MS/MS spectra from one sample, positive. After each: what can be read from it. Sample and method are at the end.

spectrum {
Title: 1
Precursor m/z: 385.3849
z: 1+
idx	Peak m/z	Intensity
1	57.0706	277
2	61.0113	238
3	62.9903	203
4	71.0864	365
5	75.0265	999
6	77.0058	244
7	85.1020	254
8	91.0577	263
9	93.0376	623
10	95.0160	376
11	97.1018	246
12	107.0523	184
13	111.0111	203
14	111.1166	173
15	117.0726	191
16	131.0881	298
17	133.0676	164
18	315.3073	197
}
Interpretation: Fragments with one fitting formula: 97.1018 C7H13+, 85.1020 C6H13+, 57.0706 C4H9+. tR 15.4 min. CE 30.

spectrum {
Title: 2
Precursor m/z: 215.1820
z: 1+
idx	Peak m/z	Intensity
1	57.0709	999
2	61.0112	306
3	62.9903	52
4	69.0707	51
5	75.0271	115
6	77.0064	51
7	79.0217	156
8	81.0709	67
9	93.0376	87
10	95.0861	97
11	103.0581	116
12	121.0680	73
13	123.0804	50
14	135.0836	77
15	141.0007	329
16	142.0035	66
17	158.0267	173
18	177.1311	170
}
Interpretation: Fragments with one fitting formula: 95.0861 C7H11+, 69.0707 C5H9+. tR 15.4 min. CE 30.

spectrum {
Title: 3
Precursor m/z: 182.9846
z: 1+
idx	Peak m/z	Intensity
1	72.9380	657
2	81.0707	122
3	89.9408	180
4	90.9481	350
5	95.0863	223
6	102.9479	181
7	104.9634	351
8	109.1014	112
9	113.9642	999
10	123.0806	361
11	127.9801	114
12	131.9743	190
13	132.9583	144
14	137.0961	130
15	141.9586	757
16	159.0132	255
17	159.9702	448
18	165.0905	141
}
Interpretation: Likely inorganic or metal-containing ion. Estimated probability 0.80. tR 15.4 min. CE 30.

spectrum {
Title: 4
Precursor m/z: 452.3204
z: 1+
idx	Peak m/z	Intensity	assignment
1	57.0709	82	C4H9+
2	83.0862	79	C6H11+
3	89.0605	740	C4H9O2+
4	101.0969	144	C6H13O+
5	107.0712	145	C4H11O3+
6	109.1014	67	C8H13+
7	111.0433	66
8	123.0804	55	C8H11O+
9	145.1226	660	C8H17O2+
10	155.0710	681	C8H11O3+
11	157.0871	140	C8H13O3+
12	163.1326	999	C8H19O3+
13	173.0812	123	C8H13O4+
14	217.1057	271
15	255.1586	145
16	261.1336	104
17	317.1970	210
18	396.3684	60
}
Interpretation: [M+NH4]+ of C22H42O8; best candidate, uncertain: Bis[2-(2-butoxyethoxy)ethyl] hexandioate, CCCCOCCOCCOC(=O)CCCCC(=O)OCCOCCOCCCC. Estimated probability 0.70. tR 15.5 min. CE 30.
Candidates for C22H42O8 [M+NH4]+, with the chance of each: 0.70 Bis[2-(2-butoxyethoxy)ethyl] hexandioate, CCCCOCCOCCOC(=O)CCCCC(=O)OCCOCCOCCCC; 0.03 bis[2-(2-butoxyethoxy)ethyl] 2-propylpropanedioate, CCCCOCCOCCOC(=O)C(CCC)C(=O)OCCOCCOCCCC; 0.27 something else

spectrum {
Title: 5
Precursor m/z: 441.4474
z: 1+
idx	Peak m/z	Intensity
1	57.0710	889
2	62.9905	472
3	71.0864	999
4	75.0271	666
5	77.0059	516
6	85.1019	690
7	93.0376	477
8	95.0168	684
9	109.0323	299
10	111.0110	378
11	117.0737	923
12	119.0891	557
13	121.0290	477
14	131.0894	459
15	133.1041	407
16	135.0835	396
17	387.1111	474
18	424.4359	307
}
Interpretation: Fragments with one fitting formula: 85.1019 C6H13+, 71.0864 C5H11+. tR 15.5 min. CE 30.

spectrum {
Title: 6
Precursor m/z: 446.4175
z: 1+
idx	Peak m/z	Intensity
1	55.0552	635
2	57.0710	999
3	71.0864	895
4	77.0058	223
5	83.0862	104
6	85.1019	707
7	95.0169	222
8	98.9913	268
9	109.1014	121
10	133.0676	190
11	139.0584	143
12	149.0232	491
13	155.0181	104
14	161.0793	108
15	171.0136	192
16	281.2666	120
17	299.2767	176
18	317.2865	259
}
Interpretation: Fragments with one fitting formula: 109.1014 C8H13+, 85.1019 C6H13+, 83.0862 C6H11+, 71.0864 C5H11+. tR 15.5 min. CE 30.

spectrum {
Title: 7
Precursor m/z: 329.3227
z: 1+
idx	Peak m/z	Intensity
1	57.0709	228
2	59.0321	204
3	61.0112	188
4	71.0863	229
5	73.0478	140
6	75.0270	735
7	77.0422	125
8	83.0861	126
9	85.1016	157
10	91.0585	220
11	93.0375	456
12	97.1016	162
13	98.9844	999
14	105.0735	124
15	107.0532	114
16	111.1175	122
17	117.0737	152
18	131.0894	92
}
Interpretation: Fragments with one fitting formula: 111.1175 C8H15+, 97.1016 C7H13+, 85.1016 C6H13+, 83.0861 C6H11+, 71.0863 C5H11+. tR 15.5 min. CE 30.

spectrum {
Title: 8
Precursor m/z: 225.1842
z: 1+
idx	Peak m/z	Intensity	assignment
1	57.0710	407	C4H9+
2	69.0706	296	C5H9+
3	71.0500	285	C4H7O+
4	81.0709	312	C6H9+
5	83.0862	305	C6H11+
6	85.0290	243	C4H5O2+
7	95.0864	567	C7H11+
8	97.1018	209	C7H13+
9	99.0443	293	C5H7O2+
10	105.0338	567
11	109.1016	452	C8H13+
12	121.1011	145	C9H13+
13	123.1167	252	C9H15+
14	163.1485	151	C12H19+ loss of C2H6O2
15	169.1016	999
16	180.1753	259
17	197.1910	825	C13H25O+ loss of CO
18	225.1862	982	C14H25O2+ precursor
}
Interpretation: Tentative composition C14H25O2+. Estimated probability 0.77. tR 15.6 min. CE 30.

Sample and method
Organism: Homo sapiens
MS platform: Agilent 6545 QTOF
This injection: genotype: KDM2B knockdown (shKDM2B); extract: 80% methanol; strain: MDA-MB-231; material: breast cancer cells; chromatography: Reversed phase; Agilent InfityLab Poroshell 120 SB-C18 (100 x 2.1mm, 2.7um)
Data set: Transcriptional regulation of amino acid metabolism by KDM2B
